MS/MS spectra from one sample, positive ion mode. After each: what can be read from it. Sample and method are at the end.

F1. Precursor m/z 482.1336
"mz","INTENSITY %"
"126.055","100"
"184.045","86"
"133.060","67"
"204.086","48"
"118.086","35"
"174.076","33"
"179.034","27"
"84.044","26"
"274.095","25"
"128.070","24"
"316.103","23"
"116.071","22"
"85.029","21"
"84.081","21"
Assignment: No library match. Formula: undetermined. Small ions: 118.086 C5H12NO2+, 116.071 C5H10NO2+, 85.029 C4H5O2+, 84.081 C5H10N+, 84.044 C4H6NO+. Commonly read as 84.081 (lysine or pipecolate immonium), 84.044 (glutamate or glutamine fragment), though other structures fit. It comes off at 0.3 min.

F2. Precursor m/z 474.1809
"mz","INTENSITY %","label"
"137.046","100",""
"97.028","75","C5H5O2+"
"175.060","68","C7H11O5+"
"115.039","62","C5H7O3+"
"132.102","59",""
"86.096","52",""
"85.028","41","C4H5O2+"
"138.055","39",""
"276.107","27","C11H18NO7+"
"186.076","19","C8H12NO4+"
"157.049","15","C7H9O4+"
"168.066","15","C8H10NO3+"
"127.039","15","C6H7O3+"
"70.065","15",""
Assignment: Ion formula C17H32NO14+; adduct and structure open. Likely class: Organooxygen compounds. A better scan would help confirm this. It comes off at 0.4 min.

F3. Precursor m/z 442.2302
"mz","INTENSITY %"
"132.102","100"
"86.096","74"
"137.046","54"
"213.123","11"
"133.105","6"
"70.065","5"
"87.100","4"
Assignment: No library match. Formula: undetermined. Small ions: 86.096 C5H12N+, 70.065 C4H8N+. Commonly read as 86.096 (leucine or isoleucine immonium), though other structures fit. It comes off at 0.4 min.

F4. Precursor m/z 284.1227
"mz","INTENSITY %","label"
"249.087","100","C12H13N2O4+ loss of H2O + NH3"
"188.070","93","C11H10NO2+ loss of CH8N2O3"
"84.081","41","C5H10N+"
"203.081","39","C11H11N2O2+ loss of CH7NO3"
"242.035","26",""
"267.097","25","C12H15N2O5+ loss of NH3"
"72.081","22","C4H10N+"
"70.065","21","C4H8N+"
"146.060","20","C9H8NO+"
"241.118","17","C11H17N2O4+ loss of HNCO"
"205.096","15","C11H13N2O2+ loss of CH5NO3"
"250.089","9",""
"265.103","8",""
"86.096","8","C5H12N+"
Assignment: Ion formula probably C12H18N3O5+. It comes off at 0.7 min.

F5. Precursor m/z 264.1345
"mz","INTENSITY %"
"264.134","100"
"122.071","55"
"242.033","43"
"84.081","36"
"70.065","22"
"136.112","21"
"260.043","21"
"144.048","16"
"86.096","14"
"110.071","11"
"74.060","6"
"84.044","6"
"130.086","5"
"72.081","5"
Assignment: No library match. Formula: undetermined. Small ions: 136.112 C9H14N+, 86.096 C5H12N+, 84.081 C5H10N+, 84.044 C4H6NO+, 74.060 C3H8NO+, 72.081 C4H10N+, 70.065 C4H8N+. Commonly read as 86.096 (leucine or isoleucine immonium), 84.081 (lysine or pipecolate immonium), 70.065 (proline immonium), though other structures fit. It comes off at 0.7 min.

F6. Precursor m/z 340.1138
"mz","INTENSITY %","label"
"305.076","100","C14H13N2O6+ loss of H2O + NH3"
"172.039","44","C10H6NO2+"
"190.049","26","C10H8NO3+"
"306.079","18",""
"199.050","10","C11H7N2O2+"
"215.082","10","C12H11N2O2+"
"287.066","7","C14H11N2O5+ loss of 2 H2O + NH3"
"282.108","7","C12H16N3O5+ loss of C2H2O2"
"86.096","6","C5H12N+"
"144.044","6","C9H6NO+"
"236.101","6","C11H14N3O3+"
"84.081","5","C5H10N+"
Assignment: Ion formula probably C14H18N3O7+. It comes off at 0.7 min.
Possible structures for C14H14N2O7 [M+NH4]+ (probability): O=C(O)CC(NC(=O)CC1(O)C(=O)Nc2ccccc21)C(=O)O: 0.10; something else: 0.90

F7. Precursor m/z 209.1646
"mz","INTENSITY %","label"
"96.081","100","C6H10N+"
"209.165","72","C12H21N2O+ precursor"
"113.107","34","C6H13N2+ loss of C6H8O"
"84.960","21",""
"69.070","14","C5H9+"
"107.049","12","C7H7O+"
"184.969","10",""
"149.060","9",""
"192.101","9",""
"97.084","6",""
"133.065","5",""
"79.054","5","C6H7+"
"168.101","5",""
"143.997","5",""
Assignment: Ion formula probably C12H21N2O+. It comes off at 0.9 min.

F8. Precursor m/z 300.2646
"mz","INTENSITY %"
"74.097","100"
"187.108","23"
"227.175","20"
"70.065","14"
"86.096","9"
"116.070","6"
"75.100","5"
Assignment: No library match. Ranked ion formulas (unconfirmed): C16H34N3O2+ (69% of fragment height). Small ions: 116.070 C5H10NO2+, 86.096 C5H12N+, 74.097 C4H12N+, 70.065 C4H8N+. It comes off at 0.9 min.

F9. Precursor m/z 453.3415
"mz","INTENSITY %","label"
"227.175","100","C12H23N2O2+"
"209.165","12","C12H21N2O+"
"228.178","12",""
"96.081","5","C6H10N+"
Assignment: Ion formula probably C24H45N4O4+. It comes off at 0.9 min.

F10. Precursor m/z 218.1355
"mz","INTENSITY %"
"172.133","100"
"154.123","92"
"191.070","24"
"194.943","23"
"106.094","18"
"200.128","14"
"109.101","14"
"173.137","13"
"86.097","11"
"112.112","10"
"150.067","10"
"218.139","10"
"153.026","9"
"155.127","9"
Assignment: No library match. Formula: undetermined. It comes off at 1.2 min.

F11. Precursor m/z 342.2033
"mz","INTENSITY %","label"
"156.077","100","C6H10N3O2+"
"110.071","74","C5H8N3+"
"342.203","59","C16H28N3O5+ precursor"
"84.081","30","C5H10N+"
"163.076","26","C10H11O2+"
"70.065","21","C4H8N+"
"200.139","19","C9H18N3O2+"
"86.096","18","C5H12N+"
"279.170","17","C15H23N2O3+ loss of CH5NO2"
"296.196","15","C15H26N3O3+ loss of CH2O2"
"72.081","13","C4H10N+"
"116.071","13","C5H10NO2+"
"105.033","13","C7H5O+"
"323.197","5",""
Assignment: Ion formula probably C16H28N3O5+. A better scan would help confirm this. It comes off at 1.3 min.

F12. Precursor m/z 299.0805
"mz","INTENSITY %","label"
"163.042","100","C6H11O3S+"
"116.070","85","C5H10NO2+"
"145.032","85","C6H9O2S+"
"61.011","80","C2H5S+"
"70.065","77","C4H8N+"
"86.096","47","C5H12N+"
"97.028","46","C5H5O2+"
"229.154","43",""
"75.026","39","C3H7S+"
"157.133","29",""
"169.097","25","C8H13N2O2+"
"72.081","24","C4H10N+"
"137.046","24","C5H5N4O+"
"84.081","22","C5H10N+"
Assignment: [M+H]+ of C11H14N4O4S; best candidate, uncertain: 5'-Methylthioinosine, CSCC1OC(n2cnc3c(=O)[nH]cnc32)C(O)C1O. Likely class: 5'-deoxyribonucleosides. It comes off at 1.4 min.
Possible structures for C11H14N4O4S [M+H]+ (probability): 5'-Methylthioinosine, CSCC1OC(n2cnc3c(=O)[nH]cnc32)C(O)C1O: 0.68; CSC1OC(Cn2cnc3c(=O)[nH]cnc32)C(O)C1O: 0.06; something else: 0.26

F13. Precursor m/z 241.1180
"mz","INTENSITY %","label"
"134.096","100","C9H12N+"
"197.128","48","C10H17N2O2+ loss of CO2"
"84.081","41","C5H10N+"
"130.086","17","C6H12NO2+"
"135.100","12",""
"198.132","8",""
"129.102","8","C6H13N2O+"
"122.096","7","C8H12N+"
"86.097","6","C5H12N+"
Assignment: C11H17N2O4+; most likely C11H16N2O4 as [M+H]+. No structure assigned. Likely class: Carboxylic acids and derivatives. It comes off at 1.5 min.
Possible structures for C11H16N2O4 [M+H]+ (probability): NC(CCCCn1cccc1C(=O)O)C(=O)O (in silico): 0.12; something else: 0.88

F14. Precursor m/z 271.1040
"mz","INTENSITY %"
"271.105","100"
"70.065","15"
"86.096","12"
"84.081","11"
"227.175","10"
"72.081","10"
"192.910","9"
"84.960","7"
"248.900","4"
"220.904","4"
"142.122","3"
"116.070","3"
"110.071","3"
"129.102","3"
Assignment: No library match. Formula: undetermined. Small ions: 116.070 C5H10NO2+, 86.096 C5H12N+, 84.081 C5H10N+, 72.081 C4H10N+, 70.065 C4H8N+. Commonly read as 86.096 (leucine or isoleucine immonium), 84.081 (lysine or pipecolate immonium), 70.065 (proline immonium), though other structures fit. It comes off at 1.5 min.

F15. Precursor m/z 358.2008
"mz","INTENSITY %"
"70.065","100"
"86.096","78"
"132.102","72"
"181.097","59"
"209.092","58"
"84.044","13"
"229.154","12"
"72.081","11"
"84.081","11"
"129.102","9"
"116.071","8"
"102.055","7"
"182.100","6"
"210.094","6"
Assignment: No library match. Formula: undetermined. Small ions: 116.071 C5H10NO2+, 102.055 C4H8NO2+, 86.096 C5H12N+, 84.081 C5H10N+, 84.044 C4H6NO+, 72.081 C4H10N+, 70.065 C4H8N+. Commonly read as 86.096 (leucine or isoleucine immonium), 70.065 (proline immonium), though other structures fit. It comes off at 1.5 min.

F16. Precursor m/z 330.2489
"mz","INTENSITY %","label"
"330.249","100","C15H32N5O3+ precursor"
"144.113","50","C6H14N3O+"
"116.071","46","C5H10NO2+"
"187.144","39","C9H19N2O2+"
"72.081","39","C4H10N+"
"70.065","38","C4H8N+"
"142.123","23","C8H16NO+"
"86.096","19","C5H12N+"
"229.154","18","C11H21N2O3+"
"102.091","18","C5H12NO+"
"84.081","14","C5H10N+"
"215.139","10","C10H19N2O3+"
"74.060","8","C3H8NO+"
"129.102","7","C6H13N2O+"
Assignment: Ion formula probably C15H32N5O3+. Likely class: Carboxylic acids and derivatives. It comes off at 1.6 min.

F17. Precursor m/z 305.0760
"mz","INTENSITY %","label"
"188.070","100","C11H10NO2+"
"205.097","65","C11H13N2O2+ loss of C3O4"
"305.076","59","C14H13N2O6+ precursor"
"264.017","58",""
"74.060","57",""
"172.039","47","C10H6NO2+"
"282.028","47",""
"70.065","31","C4H8N+"
"86.096","30",""
"190.050","30","C10H8NO3+"
"84.044","22","C4H6NO+"
"144.044","16","C9H6NO+"
"84.081","15",""
"142.049","14","C6H8NO3+"
Assignment: C14H13N2O6+; most likely C14H12N2O6 as [M+H]+. No structure assigned. Likely class: Carboxylic acids and derivatives. A better scan would help confirm this. It comes off at 1.6 min.
Possible structures for C14H12N2O6 [M+H]+ (probability): 2-(2-oxo-1,2-dihydroquinoline-4-carboxamido)succinic acid, O=C(O)CC(NC(=O)c1cc(O)nc2ccccc12)C(=O)O: 0.17; N#CC(=Cc1ccc(O)cc1)C(=O)NC(CC(=O)O)C(=O)O (in silico): 0.10; something else: 0.73

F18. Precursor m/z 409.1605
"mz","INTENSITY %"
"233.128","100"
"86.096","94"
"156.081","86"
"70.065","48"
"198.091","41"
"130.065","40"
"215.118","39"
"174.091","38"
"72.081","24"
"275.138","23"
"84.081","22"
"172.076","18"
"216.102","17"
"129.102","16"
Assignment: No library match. Ranked ion formulas (unconfirmed): C19H25N2O8+ (97% of fragment height); C20H29N2O3S2+ (97% of fragment height). Losses from the precursor: C6H8O6 to 233.128. Small ions: 156.081 C11H10N+, 130.065 C9H8N+, 86.096 C5H12N+, 84.081 C5H10N+, 72.081 C4H10N+, 70.065 C4H8N+. Commonly read as 130.065 (indole methylene), 86.096 (leucine or isoleucine immonium), 84.081 (lysine or pipecolate immonium), though other structures fit. It comes off at 1.7 min.

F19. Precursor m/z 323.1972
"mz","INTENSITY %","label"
"236.128","100","C13H18NO3+ loss of C4H9NO"
"84.081","56","C5H10N+"
"137.059","52","C8H9O2+"
"72.081","52","C4H10N+"
"70.065","52","C4H8N+"
"86.096","49","C5H12N+"
"305.185","45","C17H25N2O3+ loss of H2O"
"250.142","29","C14H20NO3+ loss of C3H7NO"
"129.102","28","C6H13N2O+"
"110.071","20",""
"306.170","19","C17H24NO4+ loss of NH3"
"60.056","14",""
"179.070","13","C10H11O3+"
"237.132","13",""
Assignment: Ion formula probably C17H27N2O4+. The call may need more than this one scan. It comes off at 1.7 min.

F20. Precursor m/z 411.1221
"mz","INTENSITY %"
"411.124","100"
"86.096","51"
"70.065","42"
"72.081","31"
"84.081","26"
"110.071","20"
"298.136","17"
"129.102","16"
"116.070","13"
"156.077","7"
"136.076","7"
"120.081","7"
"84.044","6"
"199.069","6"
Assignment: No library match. Formula: undetermined. Small ions: 120.081 C8H10N+, 116.070 C5H10NO2+, 86.096 C5H12N+, 84.081 C5H10N+, 84.044 C4H6NO+, 72.081 C4H10N+, 70.065 C4H8N+. Commonly read as 86.096 (leucine or isoleucine immonium), 84.081 (lysine or pipecolate immonium), 70.065 (proline immonium), though other structures fit. It comes off at 1.9 min.

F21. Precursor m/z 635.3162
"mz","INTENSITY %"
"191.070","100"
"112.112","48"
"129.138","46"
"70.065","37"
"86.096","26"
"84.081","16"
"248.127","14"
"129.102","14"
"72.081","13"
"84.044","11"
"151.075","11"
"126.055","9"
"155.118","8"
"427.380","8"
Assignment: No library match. Formula: undetermined. Small ions: 129.138 C7H17N2+, 126.055 C6H8NO2+, 112.112 C7H14N+, 86.096 C5H12N+, 84.081 C5H10N+, 84.044 C4H6NO+, 72.081 C4H10N+, 70.065 C4H8N+. Commonly read as 86.096 (leucine or isoleucine immonium), 84.081 (lysine or pipecolate immonium), 70.065 (proline immonium), though other structures fit. It comes off at 1.9 min.

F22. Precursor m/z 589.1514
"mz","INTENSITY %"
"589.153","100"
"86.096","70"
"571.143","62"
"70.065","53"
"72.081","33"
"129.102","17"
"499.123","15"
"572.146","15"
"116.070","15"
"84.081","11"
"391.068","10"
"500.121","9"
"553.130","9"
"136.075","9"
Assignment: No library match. Formula: undetermined. Losses from the precursor: H2O to 571.143, 2 H2O to 553.130. Small ions: 116.070 C5H10NO2+, 86.096 C5H12N+, 84.081 C5H10N+, 72.081 C4H10N+, 70.065 C4H8N+. Commonly read as 86.096 (leucine or isoleucine immonium), 84.081 (lysine or pipecolate immonium), 70.065 (proline immonium), though other structures fit. It comes off at 1.9 min.

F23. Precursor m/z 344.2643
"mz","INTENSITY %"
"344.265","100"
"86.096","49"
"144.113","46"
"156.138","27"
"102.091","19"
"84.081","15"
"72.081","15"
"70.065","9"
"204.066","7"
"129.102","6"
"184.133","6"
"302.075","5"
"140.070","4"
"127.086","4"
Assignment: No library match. Formula: undetermined. Small ions: 86.096 C5H12N+, 84.081 C5H10N+, 72.081 C4H10N+, 70.065 C4H8N+. Commonly read as 86.096 (leucine or isoleucine immonium), 84.081 (lysine or pipecolate immonium), 70.065 (proline immonium), though other structures fit. It comes off at 2.0 min.

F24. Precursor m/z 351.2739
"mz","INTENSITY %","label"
"351.275","100","C19H35N4O2+ precursor"
"112.112","72","C7H14N+"
"129.139","61","C7H17N2+"
"206.117","36","C12H16NO2+"
"72.081","27","C4H10N+"
"86.096","23","C5H12N+"
"84.081","20","C5H10N+"
"277.190","19","C16H25N2O2+ loss of C3H10N2"
"120.081","13","C8H10N+"
"136.076","12","C8H10NO+"
"70.065","12","C4H8N+"
"159.113","11","C7H15N2O2+"
"129.102","9","C6H13N2O+"
"182.082","9",""
Assignment: C19H35N4O2+; most likely C19H34N4O2 as [M+H]+. No structure assigned. It comes off at 2.0 min.
Possible structures for C19H34N4O2 [M+H]+ (probability): NCCCNCCCCNCCCNC(=O)CCc1ccc(O)cc1: 0.45; NCCCNCCCCNCCCNC(=O)CCc1ccccc1O: 0.06; NCCCNCCCCNCCCNC(=O)CCc1cccc(O)c1: 0.05; something else: 0.44

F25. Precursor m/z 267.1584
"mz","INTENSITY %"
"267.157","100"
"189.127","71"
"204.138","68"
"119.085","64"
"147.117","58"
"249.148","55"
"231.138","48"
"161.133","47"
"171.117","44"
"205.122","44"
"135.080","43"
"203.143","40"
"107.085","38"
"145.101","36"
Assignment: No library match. Formula: undetermined. Losses from the precursor: H2O to 249.148, 2 H2O to 231.138, CH2O2 + H2O to 203.143. Small ions: 161.133 C12H17+, 147.117 C11H15+, 145.101 C11H13+, 119.085 C9H11+, 107.085 C8H11+. It comes off at 2.1 min.

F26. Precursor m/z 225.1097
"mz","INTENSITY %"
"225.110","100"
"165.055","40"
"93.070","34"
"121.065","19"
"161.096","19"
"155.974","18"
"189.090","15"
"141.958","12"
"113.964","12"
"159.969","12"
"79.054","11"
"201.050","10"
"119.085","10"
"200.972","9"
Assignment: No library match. Formula: undetermined. It comes off at 2.1 min.

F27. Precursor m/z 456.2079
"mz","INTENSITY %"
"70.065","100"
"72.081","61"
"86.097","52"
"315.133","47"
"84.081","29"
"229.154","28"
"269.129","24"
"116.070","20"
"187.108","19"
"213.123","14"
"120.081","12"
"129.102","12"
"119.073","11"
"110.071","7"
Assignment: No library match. Formula: undetermined. Small ions: 120.081 C8H10N+, 116.070 C5H10NO2+, 86.097 C5H12N+, 84.081 C5H10N+, 72.081 C4H10N+, 70.065 C4H8N+. Commonly read as 86.097 (leucine or isoleucine immonium), 84.081 (lysine or pipecolate immonium), 70.065 (proline immonium), though other structures fit. It comes off at 2.1 min.

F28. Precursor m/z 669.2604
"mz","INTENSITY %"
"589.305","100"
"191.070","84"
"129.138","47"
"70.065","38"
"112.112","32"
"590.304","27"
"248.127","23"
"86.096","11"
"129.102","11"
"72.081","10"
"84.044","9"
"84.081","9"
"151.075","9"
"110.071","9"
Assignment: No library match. Formula: undetermined. Losses from the precursor: SO3 to 589.305. Small ions: 129.138 C7H17N2+, 112.112 C7H14N+, 86.096 C5H12N+, 84.081 C5H10N+, 84.044 C4H6NO+, 72.081 C4H10N+, 70.065 C4H8N+. Commonly read as 70.065 (proline immonium), though other structures fit. It comes off at 2.2 min.

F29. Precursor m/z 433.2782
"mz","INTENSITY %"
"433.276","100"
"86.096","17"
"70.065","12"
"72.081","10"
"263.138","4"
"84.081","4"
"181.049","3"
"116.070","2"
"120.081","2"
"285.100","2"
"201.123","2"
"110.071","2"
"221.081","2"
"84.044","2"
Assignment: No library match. Formula: undetermined. Small ions: 120.081 C8H10N+, 116.070 C5H10NO2+, 86.096 C5H12N+, 84.081 C5H10N+, 84.044 C4H6NO+, 72.081 C4H10N+, 70.065 C4H8N+. Commonly read as 86.096 (leucine or isoleucine immonium), 84.081 (lysine or pipecolate immonium), 70.065 (proline immonium), though other structures fit. It comes off at 2.3 min.

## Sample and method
Organism or sample type: Mus musculus
Instrument: Q Exactive
Material: feces
Method: C18 UHPLC, Q Exactive, positive mode
Strain: C57BL/6N
Project: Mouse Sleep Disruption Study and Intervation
